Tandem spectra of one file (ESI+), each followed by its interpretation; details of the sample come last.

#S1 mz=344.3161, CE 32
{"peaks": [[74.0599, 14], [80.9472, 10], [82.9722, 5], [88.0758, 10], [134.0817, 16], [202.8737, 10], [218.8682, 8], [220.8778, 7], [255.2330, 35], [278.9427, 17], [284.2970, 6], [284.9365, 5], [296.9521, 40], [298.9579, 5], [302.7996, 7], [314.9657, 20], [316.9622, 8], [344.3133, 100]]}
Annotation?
Small ions: 134.0817 C5H12NO3+, 88.0758 C4H10NO+, 74.0599 C3H8NO+. The spectrum may be mixed. It comes off at 15.4 min.

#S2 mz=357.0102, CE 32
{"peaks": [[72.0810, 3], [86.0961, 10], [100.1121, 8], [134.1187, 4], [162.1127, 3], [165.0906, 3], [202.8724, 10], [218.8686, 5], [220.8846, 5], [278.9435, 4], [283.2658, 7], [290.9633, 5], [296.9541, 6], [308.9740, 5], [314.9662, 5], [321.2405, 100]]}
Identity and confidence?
Reads as inorganic or metal-containing ion. This scan alone may not settle the call. (p = 0.78) The spectrum may be mixed. It comes off at 15.5 min.

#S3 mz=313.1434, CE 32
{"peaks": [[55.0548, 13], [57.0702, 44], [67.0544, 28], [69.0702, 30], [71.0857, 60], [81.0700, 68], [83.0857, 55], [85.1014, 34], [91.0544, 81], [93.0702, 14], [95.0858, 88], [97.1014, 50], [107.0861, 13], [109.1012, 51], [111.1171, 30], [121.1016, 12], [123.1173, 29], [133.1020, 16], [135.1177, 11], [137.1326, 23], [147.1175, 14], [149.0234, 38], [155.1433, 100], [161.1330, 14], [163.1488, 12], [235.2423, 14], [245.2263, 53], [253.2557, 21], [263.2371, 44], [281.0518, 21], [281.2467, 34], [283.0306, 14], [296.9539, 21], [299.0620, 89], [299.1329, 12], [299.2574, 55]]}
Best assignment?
Small ions: 163.1488 C12H19+, 161.1330 C12H17+, 155.1433 C10H19O+, 147.1175 C11H15+, 123.1173 C9H15+, 121.1016 C9H13+, 111.1171 C8H15+, 109.1012 C8H13+, 107.0861 C8H11+, 97.1014 C7H13+, 95.0858 C7H11+, 93.0702 C7H9+, 91.0544 C7H7+, 85.1014 C6H13+, 83.0857 C6H11+, 81.0700 C6H9+, 71.0857 C5H11+, 69.0702 C5H9+, 67.0544 C5H7+, 57.0702 C4H9+, 55.0548 C4H7+. Commonly read as 91.0544 (benzyl or tropylium), though other structures fit. The spectrum may be mixed. It comes off at 15.5 min.

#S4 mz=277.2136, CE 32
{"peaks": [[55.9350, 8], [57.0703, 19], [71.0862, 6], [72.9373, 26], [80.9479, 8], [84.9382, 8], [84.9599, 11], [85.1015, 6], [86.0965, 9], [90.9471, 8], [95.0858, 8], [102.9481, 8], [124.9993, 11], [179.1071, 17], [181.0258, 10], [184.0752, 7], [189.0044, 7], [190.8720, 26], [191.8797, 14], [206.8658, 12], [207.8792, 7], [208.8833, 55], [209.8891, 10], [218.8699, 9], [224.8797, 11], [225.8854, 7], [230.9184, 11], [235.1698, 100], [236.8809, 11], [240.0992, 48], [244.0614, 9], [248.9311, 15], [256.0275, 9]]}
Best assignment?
Ion formula probably C18H29O2+. The spectrum may be mixed. It comes off at 15.5 min.

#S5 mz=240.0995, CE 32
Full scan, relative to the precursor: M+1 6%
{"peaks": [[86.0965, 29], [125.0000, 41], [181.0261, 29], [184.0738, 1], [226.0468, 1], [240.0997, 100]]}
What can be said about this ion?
[M]+ of C8H19NO5P; a weak lead is C[N+](C)(C)CCOP(=O)(O)OCCC=O or something close to it. Class: Organic phosphoric acids and derivatives. (p = 0.50). It comes off at 15.5 min.
Chance of each structure: Glycero-3-phosphocholine, C[N+](C)(C)CCOP(=O)([O-])OCC(O)CO as [M+H-H2O]+: 30%; C[N+](C)(C)CCOP(=O)(O)OCCC=O as [M]+: 21%; C[N+](C)(C)CCOP(=O)([O-])OCC1CO1 as [M+H]+: 6%; 2-oxopropyl 2-(trimethylazaniumyl)ethyl phosphate, CC(=O)COP(=O)([O-])OCC[N+](C)(C)C as [M]+: 6%; something else: 37%
Annotated peaks: 86.0965 C5H12N+; 125.0000 C2H6O4P+; 181.0261 C5H10O5P+; 240.0997 C8H19NO5P+ precursor

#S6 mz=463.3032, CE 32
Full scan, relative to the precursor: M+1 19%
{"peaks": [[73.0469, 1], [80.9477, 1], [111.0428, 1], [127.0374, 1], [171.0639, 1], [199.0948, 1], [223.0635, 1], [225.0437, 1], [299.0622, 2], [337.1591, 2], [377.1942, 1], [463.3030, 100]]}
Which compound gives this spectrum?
Ion formula probably C25H44NaO6+. This scan alone may not settle the call. It comes off at 15.5 min.

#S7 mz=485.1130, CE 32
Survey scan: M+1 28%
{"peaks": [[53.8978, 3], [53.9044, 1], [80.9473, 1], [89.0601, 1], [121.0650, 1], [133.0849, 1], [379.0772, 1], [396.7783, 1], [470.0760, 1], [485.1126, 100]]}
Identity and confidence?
Small ions: 121.0650 C8H9O+, 89.0601 C4H9O2+. Commonly read as 89.0601 (polyethylene glycol unit), though other structures fit. It comes off at 15.5 min.

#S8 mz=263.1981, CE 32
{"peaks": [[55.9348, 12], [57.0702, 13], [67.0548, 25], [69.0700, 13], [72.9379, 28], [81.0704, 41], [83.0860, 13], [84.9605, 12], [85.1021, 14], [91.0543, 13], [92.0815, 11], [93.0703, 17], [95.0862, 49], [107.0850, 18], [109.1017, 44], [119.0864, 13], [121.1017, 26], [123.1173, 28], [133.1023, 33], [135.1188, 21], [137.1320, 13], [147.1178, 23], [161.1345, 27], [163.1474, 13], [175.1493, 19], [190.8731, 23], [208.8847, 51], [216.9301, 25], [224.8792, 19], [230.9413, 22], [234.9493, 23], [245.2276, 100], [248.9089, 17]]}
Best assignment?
Small ions: 137.1320 C10H17+, 123.1173 C9H15+, 109.1017 C8H13+, 95.0862 C7H11+, 83.0860 C6H11+, 81.0704 C6H9+, 69.0700 C5H9+, 67.0548 C5H7+, 57.0702 C4H9+. The spectrum may be mixed. It comes off at 15.5 min.

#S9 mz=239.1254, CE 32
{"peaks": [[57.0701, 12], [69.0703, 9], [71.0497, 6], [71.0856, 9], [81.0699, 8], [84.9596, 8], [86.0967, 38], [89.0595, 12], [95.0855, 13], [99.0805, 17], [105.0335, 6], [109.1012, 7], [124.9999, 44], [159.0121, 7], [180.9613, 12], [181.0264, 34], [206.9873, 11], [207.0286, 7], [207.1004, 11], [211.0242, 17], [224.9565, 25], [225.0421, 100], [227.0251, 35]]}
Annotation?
Reads as metal adduct ion. This scan alone may not settle the call. (p = 0.91) The spectrum may be mixed. It comes off at 15.5 min.

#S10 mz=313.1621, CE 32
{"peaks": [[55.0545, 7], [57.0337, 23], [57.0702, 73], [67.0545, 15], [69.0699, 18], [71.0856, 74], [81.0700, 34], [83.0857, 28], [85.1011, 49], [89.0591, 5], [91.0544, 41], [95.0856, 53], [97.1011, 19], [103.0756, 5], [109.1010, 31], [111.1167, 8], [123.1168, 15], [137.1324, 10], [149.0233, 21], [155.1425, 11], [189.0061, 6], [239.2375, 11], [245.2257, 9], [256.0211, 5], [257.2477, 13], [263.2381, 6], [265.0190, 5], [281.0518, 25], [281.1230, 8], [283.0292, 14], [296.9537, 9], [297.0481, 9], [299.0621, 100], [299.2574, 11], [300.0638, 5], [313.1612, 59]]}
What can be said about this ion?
Small ions: 137.1324 C10H17+, 123.1168 C9H15+, 111.1167 C8H15+, 109.1010 C8H13+, 97.1011 C7H13+, 95.0856 C7H11+, 91.0544 C7H7+, 85.1011 C6H13+, 83.0857 C6H11+, 81.0700 C6H9+, 71.0856 C5H11+, 69.0699 C5H9+, 67.0545 C5H7+, 57.0702 C4H9+, 57.0337 C3H5O+, 55.0545 C4H7+. Commonly read as 91.0544 (benzyl or tropylium), though other structures fit. The spectrum may be mixed. It comes off at 15.5 min.

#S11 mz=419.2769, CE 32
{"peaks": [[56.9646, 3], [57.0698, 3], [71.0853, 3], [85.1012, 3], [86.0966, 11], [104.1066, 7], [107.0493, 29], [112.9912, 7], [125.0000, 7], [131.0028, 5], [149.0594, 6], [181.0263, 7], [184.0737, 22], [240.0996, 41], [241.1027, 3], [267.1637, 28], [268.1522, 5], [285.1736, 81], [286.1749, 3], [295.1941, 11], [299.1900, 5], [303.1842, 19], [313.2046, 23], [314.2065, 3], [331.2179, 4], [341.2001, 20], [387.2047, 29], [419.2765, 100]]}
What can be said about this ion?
Small ions: 107.0493 C7H7O+, 104.1066 C5H14NO+, 86.0966 C5H12N+. The spectrum may be mixed. It comes off at 15.5 min.

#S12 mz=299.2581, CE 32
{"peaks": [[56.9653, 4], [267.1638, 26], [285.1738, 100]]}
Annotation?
Composition C18H35O3+; not identified further. This scan alone may not settle the call. Some main peaks are unassigned, so the spectrum may be mixed. The spectrum may be mixed. It comes off at 15.5 min.

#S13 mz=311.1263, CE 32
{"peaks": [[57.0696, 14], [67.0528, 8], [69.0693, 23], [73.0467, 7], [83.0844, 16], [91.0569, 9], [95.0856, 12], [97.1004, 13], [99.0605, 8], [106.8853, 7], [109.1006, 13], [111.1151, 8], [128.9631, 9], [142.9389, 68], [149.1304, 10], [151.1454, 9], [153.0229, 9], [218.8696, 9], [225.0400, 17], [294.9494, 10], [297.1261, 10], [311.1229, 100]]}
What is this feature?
Small ions: 95.0856 C7H11+, 57.0696 C4H9+. The spectrum may be mixed. It comes off at 15.5 min.

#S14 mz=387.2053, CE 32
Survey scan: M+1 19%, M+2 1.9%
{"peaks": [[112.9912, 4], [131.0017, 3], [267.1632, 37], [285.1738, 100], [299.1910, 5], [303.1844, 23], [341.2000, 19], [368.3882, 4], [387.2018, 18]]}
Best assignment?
Tentative formulas, best first: C16H37O6P2+ 0.26. Mass differences fit CH2O2 to 341.2000. It comes off at 15.5 min.

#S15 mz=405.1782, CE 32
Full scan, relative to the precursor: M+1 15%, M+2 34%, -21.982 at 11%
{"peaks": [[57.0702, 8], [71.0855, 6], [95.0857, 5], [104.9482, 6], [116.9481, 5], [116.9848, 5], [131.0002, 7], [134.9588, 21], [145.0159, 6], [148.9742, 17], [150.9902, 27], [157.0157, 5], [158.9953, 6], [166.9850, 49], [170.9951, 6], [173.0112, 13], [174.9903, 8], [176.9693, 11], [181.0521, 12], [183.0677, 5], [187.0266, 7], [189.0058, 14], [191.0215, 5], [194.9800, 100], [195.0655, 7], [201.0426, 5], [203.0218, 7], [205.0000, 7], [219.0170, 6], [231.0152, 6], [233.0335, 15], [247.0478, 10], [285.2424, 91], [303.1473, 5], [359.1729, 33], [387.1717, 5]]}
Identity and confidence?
Mass differences fit CH2O2 to 359.1729. Small ions: 71.0855 C5H11+, 57.0702 C4H9+. It comes off at 15.5 min.

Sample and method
Organism: Homo sapiens
MS platform: Thermo Q Exactive HF-X Orbitrap
Birth outcome: Live birth
Clinical group: normal semen quality
Material: seminal plasma
Run details: chromatography: Reversed phase; Acquity UPLC HSS T3 C18 (100 x 2.1mm, 1.8um); seminal quality: NSQ
Project: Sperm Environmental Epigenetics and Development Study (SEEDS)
